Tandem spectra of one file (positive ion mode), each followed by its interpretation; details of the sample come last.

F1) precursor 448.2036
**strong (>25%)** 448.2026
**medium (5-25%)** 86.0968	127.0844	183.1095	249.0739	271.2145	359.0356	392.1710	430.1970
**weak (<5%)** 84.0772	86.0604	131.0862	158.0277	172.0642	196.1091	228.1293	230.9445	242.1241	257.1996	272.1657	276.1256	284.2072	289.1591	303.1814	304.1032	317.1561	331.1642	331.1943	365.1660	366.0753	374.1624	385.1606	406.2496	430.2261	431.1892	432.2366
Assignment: Fragments with one fitting formula: 86.0968 C5H12N+, 86.0604 C4H8NO+. Often a marker: 86.0968 (leucine or isoleucine immonium); isomers are possible. No confident formula. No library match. Retention 124 s.

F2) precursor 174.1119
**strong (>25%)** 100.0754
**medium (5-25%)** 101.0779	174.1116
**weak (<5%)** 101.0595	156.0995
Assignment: C8H16NO3+; most likely C8H15NO3 as [M+H]+. No structure assigned. Confidence 0.89. Retention 123 s.
Peak assignments: 100.0754 C5H10NO+ (C3H6O2 lost); 174.1116 C8H16NO3+ (precursor)

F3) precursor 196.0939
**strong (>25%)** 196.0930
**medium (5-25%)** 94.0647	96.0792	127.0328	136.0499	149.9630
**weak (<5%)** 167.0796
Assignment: Best ion formula, uncertain: C8H15NNaO3+. Retention 124 s.

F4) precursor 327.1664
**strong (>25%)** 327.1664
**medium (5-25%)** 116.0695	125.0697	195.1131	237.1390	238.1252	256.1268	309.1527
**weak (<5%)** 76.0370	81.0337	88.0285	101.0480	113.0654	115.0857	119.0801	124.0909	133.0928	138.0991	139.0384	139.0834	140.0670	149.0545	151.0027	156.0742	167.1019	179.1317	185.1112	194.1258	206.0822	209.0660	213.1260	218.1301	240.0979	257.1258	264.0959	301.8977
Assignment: Fragments with one fitting formula: 139.0384 C7H7O3+, 119.0801 C4H11N2O2+, 116.0695 C5H10NO2+, 115.0857 C5H11N2O+, 81.0337 C5H5O+. No confident formula. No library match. Retention 119 s.

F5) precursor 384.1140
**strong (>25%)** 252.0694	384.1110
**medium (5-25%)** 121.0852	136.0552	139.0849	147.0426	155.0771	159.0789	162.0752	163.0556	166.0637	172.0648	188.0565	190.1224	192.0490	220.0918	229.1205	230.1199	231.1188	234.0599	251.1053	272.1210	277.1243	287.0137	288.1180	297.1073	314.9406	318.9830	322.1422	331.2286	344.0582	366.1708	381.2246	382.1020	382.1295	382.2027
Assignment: Tentatively S-N6-succinyladenosine, O=C(O)CC(Nc1ncnc2c1ncn2C1OC(CO)C(O)C1O)C(=O)O (C14H17N5O8, [M+H]+). Confidence 0.52. Retention 127 s.
Chance of each structure for C14H17N5O8 [M+H]+: 0.52 S-N6-succinyladenosine, O=C(O)CC(Nc1ncnc2c1ncn2C1OC(CO)C(O)C1O)C(=O)O; 0.48 not listed
Peak assignments: 121.0852 C5H13O3+; 139.0849 C5H9N5+•; 147.0426 C9H7O2+; 159.0789 C11H11O+; 162.0752 C6H12NO4+; 166.0637 C12H8N+; 188.0565 C8H6N5O+ (C6H12O7 lost); 190.1224 C12H16NO+ (C2H2N4O7 lost); 192.0490 C6H10NO6+ (C8H8N4O2 lost); 220.0918 C7H14N3O5+ (C7H4N2O3 lost); 252.0694 C8H14NO8+ (C6H4N4 lost); 288.1180 C11H18N3O6+ (C3N2O2 lost); 297.1073 C13H17N2O6+ (CHN3O2 lost); 384.1110 C14H18N5O8+ (precursor)

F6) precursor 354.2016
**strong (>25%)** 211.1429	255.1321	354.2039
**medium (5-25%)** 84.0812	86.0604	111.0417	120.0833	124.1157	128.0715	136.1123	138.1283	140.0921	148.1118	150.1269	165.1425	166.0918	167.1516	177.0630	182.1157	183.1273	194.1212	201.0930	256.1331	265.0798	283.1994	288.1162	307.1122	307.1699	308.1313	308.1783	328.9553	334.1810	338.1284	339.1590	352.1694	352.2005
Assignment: Fragments with one fitting formula: 150.1269 C10H16N+, 148.1118 C10H14N+, 140.0921 C5H10N5+, 136.1123 C9H14N+, 86.0604 C4H8NO+, 84.0812 C5H10N+. Tentative formulas, best first: C17H28N3O5+ 0.09. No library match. Retention 127 s.

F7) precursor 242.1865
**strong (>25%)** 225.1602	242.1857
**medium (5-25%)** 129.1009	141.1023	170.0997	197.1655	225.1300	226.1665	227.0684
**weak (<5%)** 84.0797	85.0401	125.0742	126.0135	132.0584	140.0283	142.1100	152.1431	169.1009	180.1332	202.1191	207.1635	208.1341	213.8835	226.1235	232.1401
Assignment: Best ion formula, uncertain: C12H24N3O2+. A better scan would help confirm this. Retention 119 s.

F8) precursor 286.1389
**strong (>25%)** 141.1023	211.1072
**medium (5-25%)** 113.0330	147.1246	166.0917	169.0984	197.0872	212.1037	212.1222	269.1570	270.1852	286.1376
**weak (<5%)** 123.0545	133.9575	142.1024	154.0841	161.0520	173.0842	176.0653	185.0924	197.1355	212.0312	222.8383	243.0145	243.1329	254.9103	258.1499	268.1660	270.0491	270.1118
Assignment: Best ion formula, uncertain: C12H20N3O5+. A better scan would help confirm this. Confidence 0.70. Retention 126 s.
Peak assignments: 141.1023 C7H13N2O+ (C5H7NO4 lost); 211.1072 C10H15N2O3+ (C2H5NO2 lost); 243.1329 C11H19N2O4+ (HNCO lost); 286.1376 C12H20N3O5+ (precursor)

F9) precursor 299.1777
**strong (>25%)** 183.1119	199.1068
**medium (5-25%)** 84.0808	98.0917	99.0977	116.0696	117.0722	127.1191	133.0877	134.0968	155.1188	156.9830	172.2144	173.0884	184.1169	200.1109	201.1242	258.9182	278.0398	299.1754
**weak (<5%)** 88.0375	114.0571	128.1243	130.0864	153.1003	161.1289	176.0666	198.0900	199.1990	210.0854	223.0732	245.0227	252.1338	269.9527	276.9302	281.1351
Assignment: Fragments with one fitting formula: 116.0696 C5H10NO2+, 84.0808 C5H10N+. No confident formula. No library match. Retention 118 s.

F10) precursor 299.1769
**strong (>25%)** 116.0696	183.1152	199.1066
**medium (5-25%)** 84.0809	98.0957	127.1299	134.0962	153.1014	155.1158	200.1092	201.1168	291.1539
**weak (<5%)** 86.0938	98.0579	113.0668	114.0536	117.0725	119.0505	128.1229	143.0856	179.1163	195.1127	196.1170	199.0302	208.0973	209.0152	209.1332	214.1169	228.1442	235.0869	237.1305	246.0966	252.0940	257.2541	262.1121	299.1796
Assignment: Fragments with one fitting formula: 134.0962 C9H12N+, 116.0696 C5H10NO2+, 98.0957 C6H12N+, 84.0809 C5H10N+. No confident formula. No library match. Retention 119 s.

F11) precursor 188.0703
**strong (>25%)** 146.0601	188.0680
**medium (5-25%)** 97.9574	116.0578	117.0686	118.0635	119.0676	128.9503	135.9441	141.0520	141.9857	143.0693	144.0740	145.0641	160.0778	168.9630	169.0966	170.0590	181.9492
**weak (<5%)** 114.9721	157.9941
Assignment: Losses from the precursor: H2O to 170.0590, C2H2O to 146.0601. Tentative formulas, best first: C11H10NO2+ 0.83. Assuming C11H10NO2+: fragments: 170.0590 C11H8NO+, 146.0601 C9H8NO+, 145.0641 C10H9O+, 117.0686 C9H9+. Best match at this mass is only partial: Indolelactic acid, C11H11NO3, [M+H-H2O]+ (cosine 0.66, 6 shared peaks). Retention 123 s.

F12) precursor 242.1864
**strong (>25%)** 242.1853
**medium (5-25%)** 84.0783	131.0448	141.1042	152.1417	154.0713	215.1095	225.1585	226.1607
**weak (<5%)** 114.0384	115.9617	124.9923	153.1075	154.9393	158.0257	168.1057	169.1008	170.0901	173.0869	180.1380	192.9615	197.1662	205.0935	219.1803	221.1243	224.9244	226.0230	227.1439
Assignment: Composition C12H24N3O2+; not identified further. A better scan would help confirm this. Retention 120 s.

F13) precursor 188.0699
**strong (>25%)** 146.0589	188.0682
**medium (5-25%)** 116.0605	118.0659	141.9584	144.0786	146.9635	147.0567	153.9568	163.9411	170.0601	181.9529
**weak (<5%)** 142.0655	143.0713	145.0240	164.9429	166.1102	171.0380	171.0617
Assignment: Losses from the precursor: C2H2O to 146.0589, CO2 to 144.0786. No confident formula. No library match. Retention 121 s.

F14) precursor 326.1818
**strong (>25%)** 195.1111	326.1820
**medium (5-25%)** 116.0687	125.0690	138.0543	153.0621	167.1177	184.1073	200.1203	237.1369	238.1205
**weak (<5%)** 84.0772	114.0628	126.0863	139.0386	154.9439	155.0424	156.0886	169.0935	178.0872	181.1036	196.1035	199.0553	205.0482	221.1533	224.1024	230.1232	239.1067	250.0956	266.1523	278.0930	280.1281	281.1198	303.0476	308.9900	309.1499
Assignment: Composition C14H24N5O4+; not identified further. A better scan would help confirm this. Confidence 0.94. Retention 122 s.
Chance of each structure for C14H23N5O4 [M+H]+: 0.08 NC(=O)CC(NC(=O)C1CCCN1C(=O)C1CCCN1)C(N)=O; 0.03 NCCCC1NC(=O)C2CCCN2C(=O)CNC(=O)CNC1=O (in silico); 0.89 not listed
Peak assignments: 138.0543 C7H8NO2+ (C7H16N4O2 lost); 139.0386 C7H7O3+ (C7H17N5O lost); 167.1177 C9H15N2O+ (C5H9N3O3 lost); 184.1073 C8H14N3O2+ (C6H10N2O2 lost); 195.1111 C10H15N2O2+ (C4H9N3O2 lost); 224.1024 C10H14N3O3+ (C4H10N2O lost); 230.1232 C8H16N5O3+ (C6H8O lost); 238.1205 C14H14N4+•; 280.1281 C13H18N3O4+ (CH6N2 lost); 326.1820 C14H24N5O4+ (precursor)

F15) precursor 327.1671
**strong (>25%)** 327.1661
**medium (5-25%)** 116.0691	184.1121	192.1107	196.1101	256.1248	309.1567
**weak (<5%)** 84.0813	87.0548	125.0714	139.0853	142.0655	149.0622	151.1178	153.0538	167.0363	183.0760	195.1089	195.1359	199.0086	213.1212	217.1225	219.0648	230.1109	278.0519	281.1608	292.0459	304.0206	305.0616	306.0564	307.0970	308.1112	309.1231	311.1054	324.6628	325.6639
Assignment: Losses from the precursor: H2O to 309.1567, CH2O2 to 281.1608. Fragments with one fitting formula: 87.0548 C3H7N2O+, 84.0813 C5H10N+. Often a marker: 84.0813 (lysine or pipecolate immonium); isomers are possible. No confident formula. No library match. Retention 118 s.

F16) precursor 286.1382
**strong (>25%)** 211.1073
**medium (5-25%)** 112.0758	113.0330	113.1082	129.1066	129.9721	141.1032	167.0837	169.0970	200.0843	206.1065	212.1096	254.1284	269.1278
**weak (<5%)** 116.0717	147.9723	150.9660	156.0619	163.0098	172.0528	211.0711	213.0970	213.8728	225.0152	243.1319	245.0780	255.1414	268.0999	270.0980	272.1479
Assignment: Best ion formula, uncertain: C12H20N3O5+. A better scan would help confirm this. Confidence 0.66. Retention 125 s.
Peak assignments: 112.0758 C6H10NO+ (C6H10N2O4 lost); 113.0330 C4H5N2O2+ (C8H15NO3 lost); 169.0970 C8H13N2O2+ (C4H7NO3 lost); 211.0711 C9H11N2O4+ (C3H9NO lost); 211.1073 C10H15N2O3+ (C2H5NO2 lost); 243.1319 C11H19N2O4+ (HNCO lost)

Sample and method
Organism or sample type: Homo sapiens
Acquired on: maXis impact HD
Method: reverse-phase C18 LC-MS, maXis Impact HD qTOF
Extract: 90% ethanol-water
Material: stool (fecal swab)
Project: American Gut Phase 1 - Metabolomics
